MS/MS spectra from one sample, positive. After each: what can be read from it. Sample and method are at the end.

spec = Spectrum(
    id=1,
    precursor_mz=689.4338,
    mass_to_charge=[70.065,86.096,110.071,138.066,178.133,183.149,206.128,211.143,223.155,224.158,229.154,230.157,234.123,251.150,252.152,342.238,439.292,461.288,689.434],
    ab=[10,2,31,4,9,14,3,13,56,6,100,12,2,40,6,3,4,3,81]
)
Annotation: Tentatively CC(C)CC(NC(=O)C1CCCN1C(=O)C(CC(C)C)NC(=O)C1CCCN1C(=O)C(CC(C)C)NC(=O)C(N)Cc1cnc[nH]1)C(=O)O or a related isomer (C34H56N8O7, [M+H]+). Eluted at 5.5 min.
Candidates for C34H56N8O7 [M+H]+, with the chance of each: CC(C)CC(NC(=O)C1CCCN1C(=O)C(CC(C)C)NC(=O)C1CCCN1C(=O)C(CC(C)C)NC(=O)C(N)Cc1cnc[nH]1)C(=O)O: 0.31; CC(C)CC(N)C(=O)NC(Cc1cnc[nH]1)C(=O)NC(CC(C)C)C(=O)N1CCCC1C(=O)NC(CC(C)C)C(=O)N1CCCC1C(=O)O: 0.04; other: 0.65
Assigned peaks: 70.065 C4H8N+; 110.071 C5H8N3+; 138.066 C6H8N3O+; 178.133 C10H16N3+; 211.143 C11H19N2O2+; 689.434 C34H57N8O7+ (precursor)

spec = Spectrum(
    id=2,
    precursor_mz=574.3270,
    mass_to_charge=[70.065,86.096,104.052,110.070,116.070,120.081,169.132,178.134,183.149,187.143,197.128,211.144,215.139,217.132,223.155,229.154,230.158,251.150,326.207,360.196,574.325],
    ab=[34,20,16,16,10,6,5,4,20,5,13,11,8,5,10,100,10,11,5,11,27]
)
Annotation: Likely formula C26H47N5O7S ([M+H]+, ion C26H48N5O7S+). A better scan would help confirm this. Eluted at 5.5 min.
Assigned peaks: 70.065 C4H8N+; 86.096 C5H12N+; 104.052 C4H10NS+; 110.070 C5H8N3+; 116.070 C5H10NO2+; 120.081 C8H10N+; 169.132 C9H17N2O+; 178.134 C10H16N3+; 187.143 C9H19N2O2+; 197.128 C10H17N2O2+; 211.144 C11H19N2O2+; 215.139 C10H19N2O3+; 217.132 C13H17N2O+; 223.155 C11H19N4O+; 360.196 C16H30N3O4S+; 574.325 C26H48N5O7S+ (precursor)

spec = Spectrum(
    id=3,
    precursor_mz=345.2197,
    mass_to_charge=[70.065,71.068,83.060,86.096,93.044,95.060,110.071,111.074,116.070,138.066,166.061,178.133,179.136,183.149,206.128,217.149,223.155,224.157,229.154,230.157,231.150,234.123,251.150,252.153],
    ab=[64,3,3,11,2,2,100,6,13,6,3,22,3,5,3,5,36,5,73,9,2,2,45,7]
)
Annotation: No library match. Tentative formulas, best first: C17H33N2O3S+ 0.16. Small ions: 116.070 C5H10NO2+, 86.096 C5H12N+, 70.065 C4H8N+. Commonly read as 70.065 (proline immonium), though other structures fit. Eluted at 5.5 min.

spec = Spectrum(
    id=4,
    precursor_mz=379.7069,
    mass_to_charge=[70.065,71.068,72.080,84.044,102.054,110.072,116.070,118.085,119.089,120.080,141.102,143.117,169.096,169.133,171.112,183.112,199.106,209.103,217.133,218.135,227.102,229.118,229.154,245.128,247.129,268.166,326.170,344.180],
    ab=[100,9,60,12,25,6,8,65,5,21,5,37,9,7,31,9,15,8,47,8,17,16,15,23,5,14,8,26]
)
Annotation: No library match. No confident formula. Small ions: 120.080 C8H10N+, 118.085 C5H12NO2+, 116.070 C5H10NO2+, 102.054 C4H8NO2+, 84.044 C4H6NO+, 72.080 C4H10N+, 70.065 C4H8N+. Commonly read as 120.080 (phenylalanine immonium), 70.065 (proline immonium), though other structures fit. Eluted at 5.5 min.

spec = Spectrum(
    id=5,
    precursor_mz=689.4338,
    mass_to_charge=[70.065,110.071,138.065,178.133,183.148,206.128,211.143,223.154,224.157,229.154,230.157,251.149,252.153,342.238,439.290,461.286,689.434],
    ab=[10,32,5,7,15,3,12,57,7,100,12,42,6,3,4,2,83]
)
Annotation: Tentatively CC(C)CC(NC(=O)C1CCCN1C(=O)C(CC(C)C)NC(=O)C1CCCN1C(=O)C(CC(C)C)NC(=O)C(N)Cc1cnc[nH]1)C(=O)O or a related isomer (C34H56N8O7, [M+H]+). Eluted at 5.5 min.
Candidates for C34H56N8O7 [M+H]+, with the chance of each: CC(C)CC(NC(=O)C1CCCN1C(=O)C(CC(C)C)NC(=O)C1CCCN1C(=O)C(CC(C)C)NC(=O)C(N)Cc1cnc[nH]1)C(=O)O: 0.31; CC(C)CC(N)C(=O)NC(Cc1cnc[nH]1)C(=O)NC(CC(C)C)C(=O)N1CCCC1C(=O)NC(CC(C)C)C(=O)N1CCCC1C(=O)O: 0.04; other: 0.65
Assigned peaks: 70.065 C4H8N+; 110.071 C5H8N3+; 138.065 C6H8N3O+; 178.133 C10H16N3+; 211.143 C11H19N2O2+; 689.434 C34H57N8O7+ (precursor)

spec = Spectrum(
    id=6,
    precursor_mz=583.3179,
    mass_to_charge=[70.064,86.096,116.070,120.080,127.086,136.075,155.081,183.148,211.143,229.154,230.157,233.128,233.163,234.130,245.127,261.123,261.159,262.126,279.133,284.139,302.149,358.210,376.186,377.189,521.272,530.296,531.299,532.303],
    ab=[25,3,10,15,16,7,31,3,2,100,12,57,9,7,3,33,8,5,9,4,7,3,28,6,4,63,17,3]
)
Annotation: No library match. No confident formula. Small ions: 116.070 C5H10NO2+, 70.064 C4H8N+. Commonly read as 70.064 (proline immonium), though other structures fit. Eluted at 5.5 min.

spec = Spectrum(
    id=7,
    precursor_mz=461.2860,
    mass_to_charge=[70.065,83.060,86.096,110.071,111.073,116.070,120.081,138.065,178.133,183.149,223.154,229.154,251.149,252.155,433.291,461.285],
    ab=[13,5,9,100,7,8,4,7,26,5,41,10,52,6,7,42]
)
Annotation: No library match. No confident formula. Small ions: 116.070 C5H10NO2+, 86.096 C5H12N+, 83.060 C4H7N2+, 70.065 C4H8N+. Eluted at 5.5 min.

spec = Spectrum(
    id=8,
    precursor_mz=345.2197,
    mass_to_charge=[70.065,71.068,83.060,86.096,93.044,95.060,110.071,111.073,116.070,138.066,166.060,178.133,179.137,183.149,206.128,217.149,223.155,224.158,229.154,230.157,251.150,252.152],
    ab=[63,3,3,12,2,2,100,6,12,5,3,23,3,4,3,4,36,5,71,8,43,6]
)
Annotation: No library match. Tentative formulas, best first: C17H33N2O3S+ 0.18. Small ions: 116.070 C5H10NO2+, 86.096 C5H12N+, 70.065 C4H8N+. Commonly read as 70.065 (proline immonium), though other structures fit. Eluted at 5.5 min.

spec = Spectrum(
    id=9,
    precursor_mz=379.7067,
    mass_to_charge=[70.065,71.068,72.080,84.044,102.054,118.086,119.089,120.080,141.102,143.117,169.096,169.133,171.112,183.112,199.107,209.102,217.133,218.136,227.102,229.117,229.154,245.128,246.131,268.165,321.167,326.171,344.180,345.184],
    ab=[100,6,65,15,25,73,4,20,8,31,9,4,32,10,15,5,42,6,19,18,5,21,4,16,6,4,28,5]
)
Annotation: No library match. No confident formula. Small ions: 120.080 C8H10N+, 118.086 C5H12NO2+, 102.054 C4H8NO2+, 72.080 C4H10N+, 70.065 C4H8N+. Commonly read as 120.080 (phenylalanine immonium), 70.065 (proline immonium), though other structures fit. Eluted at 5.5 min.

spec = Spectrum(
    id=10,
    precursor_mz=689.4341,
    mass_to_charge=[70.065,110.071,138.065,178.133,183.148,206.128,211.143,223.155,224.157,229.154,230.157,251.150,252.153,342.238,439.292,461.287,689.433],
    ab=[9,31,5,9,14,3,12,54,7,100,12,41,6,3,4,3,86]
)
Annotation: Tentatively CC(C)CC(NC(=O)C1CCCN1C(=O)C(CC(C)C)NC(=O)C1CCCN1C(=O)C(CC(C)C)NC(=O)C(N)Cc1cnc[nH]1)C(=O)O or a related isomer (C34H56N8O7, [M+H]+). Eluted at 5.5 min.
Candidates for C34H56N8O7 [M+H]+, with the chance of each: CC(C)CC(NC(=O)C1CCCN1C(=O)C(CC(C)C)NC(=O)C1CCCN1C(=O)C(CC(C)C)NC(=O)C(N)Cc1cnc[nH]1)C(=O)O: 0.31; CC(C)CC(N)C(=O)NC(Cc1cnc[nH]1)C(=O)NC(CC(C)C)C(=O)N1CCCC1C(=O)NC(CC(C)C)C(=O)N1CCCC1C(=O)O: 0.04; other: 0.65
Assigned peaks: 70.065 C4H8N+; 110.071 C5H8N3+; 138.065 C6H8N3O+; 178.133 C10H16N3+; 211.143 C11H19N2O2+; 689.433 C34H57N8O7+ (precursor)

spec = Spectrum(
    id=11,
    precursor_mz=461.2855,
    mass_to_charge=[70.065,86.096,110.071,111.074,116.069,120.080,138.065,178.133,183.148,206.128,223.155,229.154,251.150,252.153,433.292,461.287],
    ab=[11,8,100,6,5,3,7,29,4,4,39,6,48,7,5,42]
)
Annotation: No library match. No confident formula. Small ions: 116.069 C5H10NO2+, 86.096 C5H12N+, 70.065 C4H8N+. Eluted at 5.5 min.

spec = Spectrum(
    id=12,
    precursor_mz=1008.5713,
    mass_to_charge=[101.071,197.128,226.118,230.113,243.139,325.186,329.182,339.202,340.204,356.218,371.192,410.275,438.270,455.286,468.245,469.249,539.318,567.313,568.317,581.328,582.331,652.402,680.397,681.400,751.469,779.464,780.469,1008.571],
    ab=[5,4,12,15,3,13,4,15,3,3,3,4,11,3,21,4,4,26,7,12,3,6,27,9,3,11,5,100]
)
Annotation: Tentatively CCC(C)C(NC(=O)C(CCC(=O)O)NC(=O)C(CC(C)C)NC(=O)C(CCC(N)=O)NC(=O)C1CCCN1C(=O)C(N)C(C)C)C(=O)NC(C(=O)N1CCCC1C(=O)NC(CC(N)=O)C(=O)O)C(C)C or a related isomer (C46H77N11O14, [M+H]+). Eluted at 5.5 min.
Candidates for C46H77N11O14 [M+H]+, with the chance of each: CCC(C)C(NC(=O)C(CCC(=O)O)NC(=O)C(CC(C)C)NC(=O)C(CCC(N)=O)NC(=O)C1CCCN1C(=O)C(N)C(C)C)C(=O)NC(C(=O)N1CCCC1C(=O)NC(CC(N)=O)C(=O)O)C(C)C: 0.26; other: 0.74
Assigned peaks: 101.071 C4H9N2O+; 197.128 C10H17N2O2+; 226.118 C10H16N3O3+; 1008.571 C46H78N11O14+ (precursor)

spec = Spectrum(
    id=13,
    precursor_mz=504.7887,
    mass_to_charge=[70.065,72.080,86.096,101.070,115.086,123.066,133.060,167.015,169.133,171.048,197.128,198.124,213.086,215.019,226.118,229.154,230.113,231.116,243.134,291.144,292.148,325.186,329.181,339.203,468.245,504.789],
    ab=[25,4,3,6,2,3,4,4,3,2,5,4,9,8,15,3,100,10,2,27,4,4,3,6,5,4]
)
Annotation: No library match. No confident formula. Small ions: 101.070 C4H9N2O+, 70.065 C4H8N+. Commonly read as 70.065 (proline immonium), though other structures fit. Eluted at 5.5 min.

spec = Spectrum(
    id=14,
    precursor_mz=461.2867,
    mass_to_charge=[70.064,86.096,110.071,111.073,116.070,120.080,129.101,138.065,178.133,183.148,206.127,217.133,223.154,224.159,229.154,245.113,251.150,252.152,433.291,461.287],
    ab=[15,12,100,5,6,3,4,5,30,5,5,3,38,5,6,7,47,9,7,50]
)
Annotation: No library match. No confident formula. Small ions: 116.070 C5H10NO2+, 86.096 C5H12N+, 70.064 C4H8N+. Eluted at 5.5 min.

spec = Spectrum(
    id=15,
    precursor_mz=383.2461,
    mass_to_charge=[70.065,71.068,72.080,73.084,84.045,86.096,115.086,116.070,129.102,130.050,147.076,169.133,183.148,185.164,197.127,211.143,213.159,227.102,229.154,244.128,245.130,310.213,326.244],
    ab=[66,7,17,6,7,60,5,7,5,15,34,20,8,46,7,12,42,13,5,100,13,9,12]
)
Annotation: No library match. No confident formula. Small ions: 130.050 C5H8NO3+, 129.102 C6H13N2O+, 116.070 C5H10NO2+, 86.096 C5H12N+, 84.045 C4H6NO+, 72.080 C4H10N+, 70.065 C4H8N+. Commonly read as 86.096 (leucine or isoleucine immonium), 70.065 (proline immonium), though other structures fit. Eluted at 5.5 min.

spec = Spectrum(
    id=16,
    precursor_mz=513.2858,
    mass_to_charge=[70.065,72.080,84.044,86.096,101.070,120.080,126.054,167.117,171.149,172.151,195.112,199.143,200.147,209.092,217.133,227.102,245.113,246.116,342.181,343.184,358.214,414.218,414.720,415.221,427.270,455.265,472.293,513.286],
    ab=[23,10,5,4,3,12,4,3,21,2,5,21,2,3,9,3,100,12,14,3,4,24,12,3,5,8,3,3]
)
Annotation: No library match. No confident formula. Small ions: 120.080 C8H10N+, 84.044 C4H6NO+, 72.080 C4H10N+, 70.065 C4H8N+. Commonly read as 70.065 (proline immonium), though other structures fit. Eluted at 5.6 min.

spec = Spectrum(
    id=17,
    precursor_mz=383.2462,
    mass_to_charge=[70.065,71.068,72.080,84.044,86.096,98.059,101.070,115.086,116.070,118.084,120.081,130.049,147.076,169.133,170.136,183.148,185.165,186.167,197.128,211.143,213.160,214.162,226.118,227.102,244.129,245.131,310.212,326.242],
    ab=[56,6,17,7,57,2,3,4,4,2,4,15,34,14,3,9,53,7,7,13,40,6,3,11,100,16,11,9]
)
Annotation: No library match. No confident formula. Small ions: 130.049 C5H8NO3+, 86.096 C5H12N+, 72.080 C4H10N+, 70.065 C4H8N+. Commonly read as 86.096 (leucine or isoleucine immonium), 70.065 (proline immonium), though other structures fit. Eluted at 5.6 min.

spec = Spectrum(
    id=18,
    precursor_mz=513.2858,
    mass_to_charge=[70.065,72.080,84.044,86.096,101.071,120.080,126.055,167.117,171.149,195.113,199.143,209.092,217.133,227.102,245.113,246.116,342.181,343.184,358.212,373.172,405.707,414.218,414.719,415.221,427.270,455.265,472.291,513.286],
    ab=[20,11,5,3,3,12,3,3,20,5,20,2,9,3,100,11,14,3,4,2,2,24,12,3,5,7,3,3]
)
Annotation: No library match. No confident formula. Small ions: 120.080 C8H10N+, 84.044 C4H6NO+, 72.080 C4H10N+, 70.065 C4H8N+. Commonly read as 70.065 (proline immonium), though other structures fit. Eluted at 5.6 min.

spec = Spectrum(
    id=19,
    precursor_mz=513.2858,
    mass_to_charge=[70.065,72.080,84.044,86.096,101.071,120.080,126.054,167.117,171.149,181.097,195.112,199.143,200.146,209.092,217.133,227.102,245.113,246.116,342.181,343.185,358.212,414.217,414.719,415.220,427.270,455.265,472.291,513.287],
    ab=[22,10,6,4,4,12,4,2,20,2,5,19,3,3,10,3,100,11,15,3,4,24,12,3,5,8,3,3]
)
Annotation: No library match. No confident formula. Small ions: 120.080 C8H10N+, 84.044 C4H6NO+, 72.080 C4H10N+, 70.065 C4H8N+. Commonly read as 70.065 (proline immonium), though other structures fit. Eluted at 5.6 min.

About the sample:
Sample origin: Burkholderia
Acquired on: impact
Preparation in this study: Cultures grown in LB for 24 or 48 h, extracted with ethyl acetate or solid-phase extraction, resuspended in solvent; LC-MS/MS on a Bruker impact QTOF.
This injection: strain: Burkholderia cenocepacia C5424; time: 24 h; extract: solid-phase extraction; medium: LB
Project: Burkholderia trimethoprim LB
Repository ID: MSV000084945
